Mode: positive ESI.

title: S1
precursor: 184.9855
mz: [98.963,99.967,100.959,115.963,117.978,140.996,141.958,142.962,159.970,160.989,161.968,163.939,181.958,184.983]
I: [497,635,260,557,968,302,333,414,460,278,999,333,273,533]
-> Likely inorganic or metal-containing ion. This scan alone may not settle the call. Retention time: 46 s.

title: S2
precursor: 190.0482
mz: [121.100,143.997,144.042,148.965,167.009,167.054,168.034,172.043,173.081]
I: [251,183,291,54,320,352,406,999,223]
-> Precursor loses CH2O2 to 144.042. Formula: undetermined. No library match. Retention time: 153 s.

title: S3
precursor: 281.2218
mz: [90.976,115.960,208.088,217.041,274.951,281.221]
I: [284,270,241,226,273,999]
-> Tentative composition C16H29N2O2+. This scan alone may not settle the call. Retention time: 170 s.

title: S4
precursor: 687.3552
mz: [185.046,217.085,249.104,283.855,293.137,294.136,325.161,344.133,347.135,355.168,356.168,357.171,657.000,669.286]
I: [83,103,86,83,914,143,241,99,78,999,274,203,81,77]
ion: ["C9H5N4O+",null,null,null,null,"C16H16N5O+",null,null,null,null,null,null,null,null]
-> Tentatively COCN(COC)c1nc(NCO)nc(N(COC)COC)n1 or a related isomer (C12H24N6O5, [2M+Na]+). This ion alone may not settle the call. Retention time: 180 s.

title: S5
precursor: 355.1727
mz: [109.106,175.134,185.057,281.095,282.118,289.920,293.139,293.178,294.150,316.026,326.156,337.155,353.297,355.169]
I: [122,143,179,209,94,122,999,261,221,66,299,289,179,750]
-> Tentative composition C12H24N6NaO5+. This ion alone may not settle the call. Retention time: 181 s.

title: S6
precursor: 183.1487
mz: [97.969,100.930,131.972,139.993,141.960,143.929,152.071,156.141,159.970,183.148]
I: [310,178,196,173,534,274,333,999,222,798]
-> Ion formula C10H19N2O+; adduct and structure open. This scan alone may not settle the call. Much of the strong signal is not assigned to this ion. Retention time: 187 s.

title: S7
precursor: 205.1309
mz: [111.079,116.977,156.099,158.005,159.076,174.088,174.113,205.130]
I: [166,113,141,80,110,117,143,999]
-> Ion formula C10H18N2NaO+; adduct and structure open. This ion alone may not settle the call. Retention time: 192 s.

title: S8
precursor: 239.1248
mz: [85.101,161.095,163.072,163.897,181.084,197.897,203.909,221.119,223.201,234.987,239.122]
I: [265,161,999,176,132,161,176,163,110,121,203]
ion: ["C6H13+","C9H14NaO+","C8H12NaO2+",null,"C8H14NaO3+",null,null,null,null,null,"C11H20NaO4+ (precursor)"]
-> Tentative composition C11H20NaO4+. This scan alone may not settle the call. Retention time: 202 s.

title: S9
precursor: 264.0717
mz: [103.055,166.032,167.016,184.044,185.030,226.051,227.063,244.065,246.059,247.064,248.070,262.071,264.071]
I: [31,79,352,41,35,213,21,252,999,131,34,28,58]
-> Precursor loses H2O to 246.059, HF to 244.065. Formula: undetermined. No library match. Retention time: 210 s.

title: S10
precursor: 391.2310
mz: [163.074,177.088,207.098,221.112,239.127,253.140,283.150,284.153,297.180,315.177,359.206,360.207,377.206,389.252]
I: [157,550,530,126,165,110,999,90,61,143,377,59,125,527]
ion: [null,null,null,"C8H17N2O5+",null,"C9H21N2O6+",null,null,null,"C12H23N6O4+","C14H27N6O5+",null,null,null]
-> [M+H]+ of C15H30N6O6, probably Hexa(methoxymethyl)melamine, COCN(COC)c1nc(N(COC)COC)nc(N(COC)COC)n1. Retention time: 224 s.
Structure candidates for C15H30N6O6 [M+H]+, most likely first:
  Hexa(methoxymethyl)melamine, COCN(COC)c1nc(N(COC)COC)nc(N(COC)COC)n1 (0.75)
  none of these (0.25)

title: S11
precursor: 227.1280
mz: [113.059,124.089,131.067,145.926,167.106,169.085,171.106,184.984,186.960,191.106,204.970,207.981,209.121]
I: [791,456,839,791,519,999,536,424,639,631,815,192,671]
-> Precursor loses 2 H2O to 191.106, C2H4O2 to 167.106. Formula: undetermined. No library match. Retention time: 228 s.

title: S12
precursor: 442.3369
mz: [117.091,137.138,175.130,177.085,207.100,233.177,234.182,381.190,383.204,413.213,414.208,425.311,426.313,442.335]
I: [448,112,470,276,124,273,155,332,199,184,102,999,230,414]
ion: ["C6H13O2+",null,null,null,"C12H15O3+","C15H23NO+•",null,null,null,null,null,"C21H45O8+",null,"C21H48NO8+ (precursor)"]
-> Tentative composition C21H48NO8+. Retention time: 243 s.

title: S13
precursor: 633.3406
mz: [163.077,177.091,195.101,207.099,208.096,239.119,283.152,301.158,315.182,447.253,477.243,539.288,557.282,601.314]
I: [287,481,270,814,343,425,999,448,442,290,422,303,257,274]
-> Precursor loses CH4O to 601.314. Formula: undetermined. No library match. Retention time: 246 s.

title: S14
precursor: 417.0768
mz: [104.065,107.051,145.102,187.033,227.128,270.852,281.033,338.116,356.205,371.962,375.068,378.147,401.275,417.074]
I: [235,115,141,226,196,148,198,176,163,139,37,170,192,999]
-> Formula: undetermined. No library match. Retention time: 247 s.

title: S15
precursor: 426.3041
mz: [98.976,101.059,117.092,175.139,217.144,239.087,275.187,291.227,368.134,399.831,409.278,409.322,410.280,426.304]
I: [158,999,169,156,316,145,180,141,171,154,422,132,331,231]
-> Precursor loses NH3 to 409.278. Fragments with one fitting formula: 117.092 C6H13O2+. Formula: undetermined. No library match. Retention time: 265 s.

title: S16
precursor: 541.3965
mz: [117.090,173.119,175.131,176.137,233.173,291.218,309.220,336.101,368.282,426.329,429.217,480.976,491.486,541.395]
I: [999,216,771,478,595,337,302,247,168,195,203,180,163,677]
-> [M+H]+ of C27H56O10, probably PPG (9), CC(O)COC(C)COC(C)COC(C)COC(C)COC(C)COC(C)COC(C)COC(C)CO. Much of the strong signal is not assigned to this ion. Retention time: 280 s.

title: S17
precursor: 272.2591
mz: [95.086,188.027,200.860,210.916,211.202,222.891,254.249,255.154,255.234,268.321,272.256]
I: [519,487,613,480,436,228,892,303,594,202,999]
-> C16H34NO2+; most likely C16H33NO2 as [M+H]+. No structure assigned. Retention time: 282 s.

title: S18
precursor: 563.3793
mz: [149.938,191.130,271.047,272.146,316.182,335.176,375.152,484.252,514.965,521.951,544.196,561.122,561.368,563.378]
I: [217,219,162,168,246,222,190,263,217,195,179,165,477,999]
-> Tentative composition C27H56NaO10+. This ion alone may not settle the call. Much of the strong signal is not assigned to this ion. Retention time: 285 s.

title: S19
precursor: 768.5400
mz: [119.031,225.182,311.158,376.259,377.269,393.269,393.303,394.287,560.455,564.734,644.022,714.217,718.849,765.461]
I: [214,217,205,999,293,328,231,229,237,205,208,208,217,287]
ion: [null,"C10H21N6+",null,"C21H34N3O3+",null,"C17H37N4O6+","C25H37N4+","C25H36N3O+",null,null,null,null,null,null]
-> Tentative composition C42H70N7O6+. This ion alone may not settle the call. Retention time: 298 s.

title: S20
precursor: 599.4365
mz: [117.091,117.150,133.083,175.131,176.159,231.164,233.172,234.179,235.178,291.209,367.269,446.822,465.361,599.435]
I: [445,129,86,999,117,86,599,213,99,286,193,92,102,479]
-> Tentative composition C30H63O11+. Retention time: 299 s.

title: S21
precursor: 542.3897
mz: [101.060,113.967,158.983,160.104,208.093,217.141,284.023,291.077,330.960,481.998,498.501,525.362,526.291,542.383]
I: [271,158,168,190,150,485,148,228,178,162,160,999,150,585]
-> Precursor loses NH3 to 525.362. Fragments with one fitting formula: 101.060 C5H9O2+. Formula: undetermined. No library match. Retention time: 305 s.

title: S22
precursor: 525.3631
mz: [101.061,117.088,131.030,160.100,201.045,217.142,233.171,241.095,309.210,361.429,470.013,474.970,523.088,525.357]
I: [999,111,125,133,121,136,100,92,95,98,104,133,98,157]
ion: ["C5H9O2+",null,null,null,null,null,null,null,null,null,null,null,null,"C26H53O10+ (precursor)"]
-> Tentative composition C26H53O10+. Retention time: 306 s.

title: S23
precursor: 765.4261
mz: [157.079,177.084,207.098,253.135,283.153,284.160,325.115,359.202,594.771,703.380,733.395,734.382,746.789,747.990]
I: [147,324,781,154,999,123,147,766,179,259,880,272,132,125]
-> Precursor loses CH5N to 734.382, CH4O to 733.395. Formula: undetermined. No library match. Retention time: 321 s.

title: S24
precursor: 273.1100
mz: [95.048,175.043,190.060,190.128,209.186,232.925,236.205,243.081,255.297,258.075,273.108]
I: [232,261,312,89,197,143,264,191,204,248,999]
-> Ion formula C14H18NaO4+; adduct and structure open. This ion alone may not settle the call. Retention time: 329 s.

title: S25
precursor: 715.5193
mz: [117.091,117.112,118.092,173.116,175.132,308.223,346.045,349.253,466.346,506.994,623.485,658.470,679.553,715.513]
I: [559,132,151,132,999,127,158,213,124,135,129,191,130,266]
ion: ["C6H13O2+",null,null,"C9H17O3+","C9H19O3+",null,null,"C25H33O+",null,null,null,null,null,"C36H75O13+ (precursor)"]
-> [M+H]+ of C36H74O13, probably PPG (12), CC(O)COC(C)COC(C)COC(C)COC(C)COC(C)COC(C)COC(C)COC(C)COC(C)COC(C)COC(C)CO. Class: Organooxygen compounds. Retention time: 330 s.
Structure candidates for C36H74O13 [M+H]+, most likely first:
  PPG (12), CC(O)COC(C)COC(C)COC(C)COC(C)COC(C)COC(C)COC(C)COC(C)COC(C)COC(C)COC(C)CO (0.85)
  none of these (0.15)

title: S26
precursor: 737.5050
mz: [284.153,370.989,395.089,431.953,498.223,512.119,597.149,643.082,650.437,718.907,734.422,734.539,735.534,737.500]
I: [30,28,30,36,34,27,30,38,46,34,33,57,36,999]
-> Tentative composition C36H74NaO13+. This ion alone may not settle the call. Retention time: 334 s.

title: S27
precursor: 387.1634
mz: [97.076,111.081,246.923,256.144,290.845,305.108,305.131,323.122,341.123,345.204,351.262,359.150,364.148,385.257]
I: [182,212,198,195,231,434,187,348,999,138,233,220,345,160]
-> Formula candidates: C20H24FN4OS+ (score 0.74, explains 48%). Top candidate: [M+H]+ of C20H23FN4OS. Under C20H24FN4OS+: peaks explained: 341.123 C18H18FN4S+, 323.122 C19H19N2OS+, 305.108 C19H17N2S+, 256.144 C15H18N3O+, 111.081 C7H11O+, 97.076 C5H9N2+. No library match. Retention time: 341 s.

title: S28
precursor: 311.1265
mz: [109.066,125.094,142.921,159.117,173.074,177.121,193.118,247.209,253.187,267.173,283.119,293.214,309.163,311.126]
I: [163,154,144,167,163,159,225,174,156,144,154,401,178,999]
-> Fragments with one fitting formula: 159.117 C12H15+. Formula: undetermined. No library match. Retention time: 344 s.

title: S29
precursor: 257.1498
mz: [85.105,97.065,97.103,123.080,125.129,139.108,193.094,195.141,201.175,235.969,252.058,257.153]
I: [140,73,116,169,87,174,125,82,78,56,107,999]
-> Tentative composition C15H22NaO2+. This ion alone may not settle the call. Retention time: 348 s.

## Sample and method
Organism or sample type: Homo sapiens
Mass spectrometer: maXis
Material: saliva
Dentition stage: Mixed
Extract: methanol-water (4:1)
Method: C18 reverse phase, ESI positive, maXis
Clinical group: healthy, caries free
Title: Children Saliva
Accession: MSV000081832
